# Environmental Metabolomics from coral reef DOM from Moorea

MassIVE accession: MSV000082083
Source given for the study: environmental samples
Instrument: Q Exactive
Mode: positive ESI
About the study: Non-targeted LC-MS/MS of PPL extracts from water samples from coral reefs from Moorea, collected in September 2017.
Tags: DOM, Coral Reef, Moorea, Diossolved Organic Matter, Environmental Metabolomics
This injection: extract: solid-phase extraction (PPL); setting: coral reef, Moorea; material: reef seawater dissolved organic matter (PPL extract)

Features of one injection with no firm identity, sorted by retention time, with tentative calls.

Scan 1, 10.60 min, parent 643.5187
{500.483, 100%} C34H62NO+ (loss of C2H10NO4P)
{518.494, 97%} C34H64NO2+ (loss of C2H8NO3P)
{262.253, 89%} C18H32N+
{280.264, 33%} C18H34NO+
{81.070, 18%} C6H9+
{95.086, 18%} C7H11+
{94.065, 12%} C6H8N+
{79.055, 11%} C6H7+
{119.086, 10%} C9H11+
{91.054, 10%} C7H7+
{97.101, 10%} C7H13+
{93.070, 9%} C7H9+
{83.086, 9%} C6H11+
{109.101, 8%} C8H13+
{126.032, 8%} C2H9NO3P+
{133.102, 8%} C10H13+
{105.070, 6%} C8H9+
{121.101, 5%} C9H13+
{256.264, 5%} C16H34NO+
{107.086, 4%} C8H11+
{96.081, 4%} C6H10N+
{245.227, 4%} C18H29+
Likely formula C36H71N2O5P ([M+H]+, ion C36H72N2O5P+). (p = 0.71).
Possible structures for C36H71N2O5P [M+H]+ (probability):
  CCCCCCCCCC=CCCC=CC(O)C(COP(=O)(O)CCN)NC(=O)CCCCCCCCCCCCCCC (46%)
  none of these (54%)

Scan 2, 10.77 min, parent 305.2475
{175.058, 100%}
{123.117, 99%} C9H15+ (loss of C11H18O2)
{107.086, 97%} C8H11+ (loss of C12H22O2)
{287.237, 95%} C20H31O+ (loss of H2O)
{109.101, 95%} C8H13+ (loss of C12H20O2)
{95.086, 86%} C7H11+
{81.070, 81%} C6H9+
{161.042, 81%}
{93.070, 81%} C7H9+
{242.200, 80%}
{273.185, 77%}
{189.074, 76%}
{121.101, 75%} C9H13+ (loss of C11H20O2)
{213.129, 70%}
{161.096, 62%} C11H13O+ (loss of C9H20O)
{269.191, 56%}
{135.117, 54%} C10H15+ (loss of C10H18O2)
{105.070, 53%} C8H9+
{119.086, 53%} C9H11+ (loss of C11H22O2)
{111.044, 51%} C6H7O2+ (loss of C14H26)
{203.089, 50%}
{80.050, 48%}
Composition C20H33O2+; not identified further. (p = 1.00)

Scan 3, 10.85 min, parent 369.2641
{305.211, 100%} C19H29O3+ (loss of C2H8O2)
{337.238, 54%} C20H33O4+ (loss of CH4O)
{277.216, 22%} C18H29O2+ (loss of C3H8O3)
{221.154, 9%} C14H21O2+ (loss of C7H16O3)
{287.201, 5%} C19H27O2+ (loss of C2H10O3)
{81.070, 5%} C6H9+
{95.086, 4%}
{121.101, 4%}
Likely formula C21H36O5 ([M+H]+, ion C21H37O5+). (p = 0.84)

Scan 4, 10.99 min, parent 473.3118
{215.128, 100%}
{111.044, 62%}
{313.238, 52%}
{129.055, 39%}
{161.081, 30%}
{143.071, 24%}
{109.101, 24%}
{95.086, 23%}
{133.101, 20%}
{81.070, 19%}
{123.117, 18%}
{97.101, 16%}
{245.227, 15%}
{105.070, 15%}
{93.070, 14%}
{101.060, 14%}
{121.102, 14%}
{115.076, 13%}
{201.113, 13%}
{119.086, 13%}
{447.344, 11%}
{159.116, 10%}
Ranked ion formulas (unconfirmed): C25H45O8+ 0.81. The first would be C25H44O8 as [M+H]+. If C25H45O8+: peaks explained: 313.238 C18H33O4+, 245.227 C18H29+, 215.128 C11H19O4+, 201.113 C10H17O4+, 161.081 C7H13O4+, 159.116 C12H15+, 143.071 C7H11O3+, 133.101 C10H13+, 129.055 C6H9O3+, 123.117 C9H15+, 121.102 C9H13+, 119.086 C9H11+, 115.076 C6H11O2+, 111.044 C6H7O2+, 109.101 C8H13+, 105.070 C8H9+, 101.060 C5H9O2+, 97.101 C7H13+, 95.086 C7H11+, 93.070 C7H9+, 81.070 C6H9+. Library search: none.

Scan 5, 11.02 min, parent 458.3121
{177.128, 100%} C12H17O+
{377.270, 64%} C23H37O4+ (loss of CH7NO3)
{291.198, 40%}
{95.086, 40%} C7H11+
{135.081, 36%} C9H11O+
{109.101, 33%} C8H13+
{90.055, 32%} C3H8NO2+
{409.294, 29%}
{308.295, 28%} C20H38NO+ (loss of C4H6O6)
{149.097, 25%} C10H13O+
{107.086, 24%} C8H11+
{121.101, 24%} C9H13+
{133.102, 23%} C10H13+
{137.096, 22%} C9H13O+
{93.070, 21%} C7H9+
{81.070, 21%} C6H9+
{207.139, 20%} C13H19O2+
{119.086, 19%} C9H11+
{111.045, 11%} C6H7O2+
{145.101, 10%} C11H13+
{121.065, 10%} C8H9O+
{105.070, 10%} C8H9+
Tentative composition C24H44NO7+. (p = 0.54)

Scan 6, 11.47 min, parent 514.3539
{176.092, 100%} C7H14NO4+
{144.066, 81%} C6H10NO3+
{116.071, 54%} C5H10NO2+
{158.082, 37%} C7H12NO3+
{84.045, 34%} C4H6NO+
{98.060, 18%} C5H8NO+
{514.353, 14%} C31H48NO5+ precursor
{81.070, 8%} C6H9+
{159.066, 8%} C7H11O4+
{482.330, 5%}
{339.271, 5%}
{321.259, 5%} C24H33+ (loss of C7H15NO5)
{95.086, 4%} C7H11+
{159.117, 4%}
{107.086, 4%}
{85.065, 4%}
{145.101, 3%}
{133.101, 3%}
Tentative composition C31H48NO5+. (p = 0.51)

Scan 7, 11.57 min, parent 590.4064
{313.180, 100%} C20H25O3+
{345.207, 70%} C21H29O4+
{257.118, 49%} C16H17O3+
{289.144, 38%} C17H21O4+
{271.133, 37%} C17H19O3+
{271.169, 17%} C18H23O2+
{215.070, 16%} C13H11O3+
{215.128, 4%}
{485.292, 3%}
Tentative composition C34H56NO7+. This ion alone may not settle the call. (p = 0.71)

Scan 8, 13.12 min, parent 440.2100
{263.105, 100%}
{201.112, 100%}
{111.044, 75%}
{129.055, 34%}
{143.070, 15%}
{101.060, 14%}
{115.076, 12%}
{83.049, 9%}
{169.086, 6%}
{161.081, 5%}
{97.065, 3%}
Fragments with one fitting formula: 143.070 C7H11O3+, 129.055 C6H9O3+, 115.076 C6H11O2+, 111.044 C6H7O2+, 101.060 C5H9O2+, 83.049 C5H7O+. No confident formula. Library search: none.

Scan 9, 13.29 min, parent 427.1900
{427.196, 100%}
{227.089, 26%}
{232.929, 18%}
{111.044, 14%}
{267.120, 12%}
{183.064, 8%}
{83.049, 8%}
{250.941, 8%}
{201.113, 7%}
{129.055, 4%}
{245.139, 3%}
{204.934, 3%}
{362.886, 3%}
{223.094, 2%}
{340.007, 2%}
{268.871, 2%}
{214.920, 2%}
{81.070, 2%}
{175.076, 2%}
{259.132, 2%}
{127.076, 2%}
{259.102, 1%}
Fragments with one fitting formula: 129.055 C6H9O3+, 127.076 C7H11O2+, 111.044 C6H7O2+, 83.049 C5H7O+, 81.070 C6H9+. No confident formula. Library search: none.
